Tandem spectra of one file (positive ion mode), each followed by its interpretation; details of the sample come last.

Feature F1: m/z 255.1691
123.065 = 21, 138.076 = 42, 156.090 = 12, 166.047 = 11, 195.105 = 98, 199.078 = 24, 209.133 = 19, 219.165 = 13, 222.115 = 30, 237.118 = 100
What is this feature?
Best ion formula, uncertain: C13H23N2O3+. A better scan would help confirm this. Some main peaks are unassigned, so the spectrum may be mixed. Eluted at 315 s.

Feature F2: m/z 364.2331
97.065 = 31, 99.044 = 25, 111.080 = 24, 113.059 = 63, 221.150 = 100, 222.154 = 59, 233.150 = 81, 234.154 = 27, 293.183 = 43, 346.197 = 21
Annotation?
Formula: undetermined. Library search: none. Eluted at 315 s.

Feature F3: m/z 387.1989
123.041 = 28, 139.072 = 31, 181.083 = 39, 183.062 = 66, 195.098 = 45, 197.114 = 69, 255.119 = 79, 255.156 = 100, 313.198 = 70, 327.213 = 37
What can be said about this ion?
Neutral losses: C2H2O3 to 313.198, C5H8O4 to 255.156. Formula: undetermined. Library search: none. Eluted at 318 s.

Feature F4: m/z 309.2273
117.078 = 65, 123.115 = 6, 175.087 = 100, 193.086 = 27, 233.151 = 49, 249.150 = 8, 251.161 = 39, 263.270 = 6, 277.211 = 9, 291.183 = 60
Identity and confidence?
Best ion formula, uncertain: C15H33O6+. A better scan would help confirm this. Some main peaks are unassigned, so the spectrum may be mixed. Eluted at 323 s.

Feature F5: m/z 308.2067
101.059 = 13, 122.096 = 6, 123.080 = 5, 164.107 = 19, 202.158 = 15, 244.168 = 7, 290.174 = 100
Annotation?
Formula: undetermined. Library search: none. Eluted at 348 s.

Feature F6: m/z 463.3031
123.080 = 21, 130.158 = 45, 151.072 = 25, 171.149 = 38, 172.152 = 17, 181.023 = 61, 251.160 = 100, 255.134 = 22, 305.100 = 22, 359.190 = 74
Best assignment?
By mass alone: 130.158 C8H20N+. Formula: undetermined. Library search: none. Eluted at 341 s.

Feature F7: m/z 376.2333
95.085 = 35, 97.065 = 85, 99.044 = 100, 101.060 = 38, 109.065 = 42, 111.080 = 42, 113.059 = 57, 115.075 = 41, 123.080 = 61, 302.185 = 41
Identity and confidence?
Ion formula C18H34NO7+; adduct and structure open. A better scan would help confirm this. Confidence 0.93. Eluted at 326 s.
Annotated peaks: 95.085 = C7H11+; 97.065 = C6H9O+; 99.044 = C5H7O2+; 101.060 = C5H9O2+; 109.065 = C7H9O+; 111.080 = C7H11O+; 113.059 = C6H9O2+; 115.075 = C6H11O2+; 123.080 = C8H11O+

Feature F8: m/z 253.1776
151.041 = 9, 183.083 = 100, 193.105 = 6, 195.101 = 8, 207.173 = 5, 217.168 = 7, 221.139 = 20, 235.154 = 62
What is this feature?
Best ion formula, uncertain: C15H25O3+. A better scan would help confirm this. Some main peaks are unassigned, so the spectrum may be mixed. Eluted at 331 s.

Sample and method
Organism or sample type: Homo sapiens
MS platform: LTQ Orbitrap Velos
Study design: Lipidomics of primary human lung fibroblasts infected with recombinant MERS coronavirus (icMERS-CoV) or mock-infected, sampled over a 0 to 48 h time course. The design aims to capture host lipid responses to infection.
Treatment: mock infection (control)
Time: 12 h
Material: primary lung fibroblasts
Method: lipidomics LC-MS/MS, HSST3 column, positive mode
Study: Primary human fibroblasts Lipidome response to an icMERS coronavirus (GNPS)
